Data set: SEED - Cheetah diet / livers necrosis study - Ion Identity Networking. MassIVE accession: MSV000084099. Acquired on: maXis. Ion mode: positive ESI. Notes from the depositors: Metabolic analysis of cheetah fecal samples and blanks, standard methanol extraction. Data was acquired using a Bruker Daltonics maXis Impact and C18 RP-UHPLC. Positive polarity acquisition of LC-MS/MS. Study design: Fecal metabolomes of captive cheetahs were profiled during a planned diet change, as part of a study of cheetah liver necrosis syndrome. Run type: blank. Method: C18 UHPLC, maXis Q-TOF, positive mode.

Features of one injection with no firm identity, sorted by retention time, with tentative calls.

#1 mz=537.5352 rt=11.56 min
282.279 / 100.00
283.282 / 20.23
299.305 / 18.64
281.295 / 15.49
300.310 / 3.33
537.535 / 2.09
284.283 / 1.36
Fragments: 299.305 C18H39N2O+, 282.279 C18H36NO+, 281.295 C18H37N2+. [M+H]+ of C34H68N2O2; a weak lead is N-[2-(hexadecanoylamino)ethyl]hexadecanamide, CCCCCCCCCCCCCCCC(=O)NCCNC(=O)CCCCCCCCCCCCCCC or something close to it. Class: Fatty Acyls. (p = 0.68).
Ranked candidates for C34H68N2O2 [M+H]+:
- 0.68 N-[2-(hexadecanoylamino)ethyl]hexadecanamide, CCCCCCCCCCCCCCCC(=O)NCCNC(=O)CCCCCCCCCCCCCCC
- 0.32 not listed

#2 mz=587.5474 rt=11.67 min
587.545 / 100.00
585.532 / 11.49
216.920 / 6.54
Likely inorganic or metal-containing ion. A better scan would help confirm this. (p = 0.78)

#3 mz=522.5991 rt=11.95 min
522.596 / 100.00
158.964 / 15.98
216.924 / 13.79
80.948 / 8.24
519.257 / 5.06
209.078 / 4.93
Likely inorganic or metal-containing ion. (p = 0.80)

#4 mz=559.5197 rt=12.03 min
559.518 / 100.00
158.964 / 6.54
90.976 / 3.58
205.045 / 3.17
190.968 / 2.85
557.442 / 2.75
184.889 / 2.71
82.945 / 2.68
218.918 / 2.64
Likely inorganic or metal-containing ion. (p = 0.65)

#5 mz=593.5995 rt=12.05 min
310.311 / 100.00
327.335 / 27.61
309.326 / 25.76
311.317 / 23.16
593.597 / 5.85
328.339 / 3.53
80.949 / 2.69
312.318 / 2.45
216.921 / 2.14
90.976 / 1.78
Main product ions: 310.311 C20H40NO+, 309.326 C20H41N2+. [M+H]+ of C38H76N2O2; probably CCCCCCCCCCCCCCCCCC(=O)NCCNC(=O)CCCCCCCCCCCCCCCCC or a near isomer. Class: Fatty Acyls. (p = 0.75).
Ranked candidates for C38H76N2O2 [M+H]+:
- 0.75 CCCCCCCCCCCCCCCCCC(=O)NCCNC(=O)CCCCCCCCCCCCCCCCC
- 0.25 not listed

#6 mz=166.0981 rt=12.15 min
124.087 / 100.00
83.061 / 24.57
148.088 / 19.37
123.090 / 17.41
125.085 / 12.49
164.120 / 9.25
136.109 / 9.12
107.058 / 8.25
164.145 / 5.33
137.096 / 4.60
Best ion formula, uncertain: C8H12N3O+. A better scan would help confirm this. (p = 0.73)

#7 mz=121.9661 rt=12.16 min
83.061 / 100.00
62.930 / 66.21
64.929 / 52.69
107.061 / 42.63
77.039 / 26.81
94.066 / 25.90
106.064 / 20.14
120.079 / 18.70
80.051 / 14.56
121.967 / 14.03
Likely inorganic or metal-containing ion. (p = 0.80)

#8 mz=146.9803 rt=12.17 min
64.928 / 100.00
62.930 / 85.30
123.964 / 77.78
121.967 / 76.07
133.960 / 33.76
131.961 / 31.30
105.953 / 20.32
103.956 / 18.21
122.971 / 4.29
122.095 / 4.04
Likely inorganic or metal-containing ion. (p = 0.80)

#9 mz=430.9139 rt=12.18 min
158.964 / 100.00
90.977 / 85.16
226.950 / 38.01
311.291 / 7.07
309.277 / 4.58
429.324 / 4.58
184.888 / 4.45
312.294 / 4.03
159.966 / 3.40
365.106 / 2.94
Reads as salt cluster ion (C6H6O12Na7+). (p = 0.84)

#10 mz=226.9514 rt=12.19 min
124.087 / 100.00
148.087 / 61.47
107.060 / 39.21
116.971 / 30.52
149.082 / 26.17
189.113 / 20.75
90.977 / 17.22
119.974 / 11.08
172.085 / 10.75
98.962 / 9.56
Likely inorganic or metal-containing ion. A better scan would help confirm this. (p = 0.78)

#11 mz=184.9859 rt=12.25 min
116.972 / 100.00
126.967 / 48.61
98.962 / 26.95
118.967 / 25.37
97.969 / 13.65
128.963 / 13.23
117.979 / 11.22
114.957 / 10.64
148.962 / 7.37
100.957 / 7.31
Likely inorganic or metal-containing ion. (p = 0.80)

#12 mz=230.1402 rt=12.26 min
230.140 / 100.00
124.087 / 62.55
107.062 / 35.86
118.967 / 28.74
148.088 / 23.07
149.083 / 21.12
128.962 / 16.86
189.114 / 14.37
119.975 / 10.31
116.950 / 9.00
Best ion formula, uncertain: C12H16N5+. A better scan would help confirm this.

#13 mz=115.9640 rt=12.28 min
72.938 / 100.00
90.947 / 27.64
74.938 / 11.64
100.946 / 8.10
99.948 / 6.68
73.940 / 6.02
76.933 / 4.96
Likely inorganic or metal-containing ion. (p = 0.80)

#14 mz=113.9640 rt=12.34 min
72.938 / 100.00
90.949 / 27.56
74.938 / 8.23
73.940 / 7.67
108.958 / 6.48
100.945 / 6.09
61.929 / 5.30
Likely inorganic or metal-containing ion. (p = 0.80)

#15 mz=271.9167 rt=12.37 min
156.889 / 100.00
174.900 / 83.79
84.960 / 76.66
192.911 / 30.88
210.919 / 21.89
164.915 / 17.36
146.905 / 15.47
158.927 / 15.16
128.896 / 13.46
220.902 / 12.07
Likely inorganic or metal-containing ion. (p = 0.80)

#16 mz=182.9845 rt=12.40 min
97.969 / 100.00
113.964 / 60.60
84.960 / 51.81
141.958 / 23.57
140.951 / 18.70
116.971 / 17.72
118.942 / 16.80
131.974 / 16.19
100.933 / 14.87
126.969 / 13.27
Likely inorganic or metal-containing ion. (p = 0.80)

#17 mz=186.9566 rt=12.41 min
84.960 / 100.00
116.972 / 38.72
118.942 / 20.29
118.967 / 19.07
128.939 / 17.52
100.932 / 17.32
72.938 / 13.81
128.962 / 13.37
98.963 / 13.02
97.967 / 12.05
Likely inorganic or metal-containing ion. (p = 0.80)
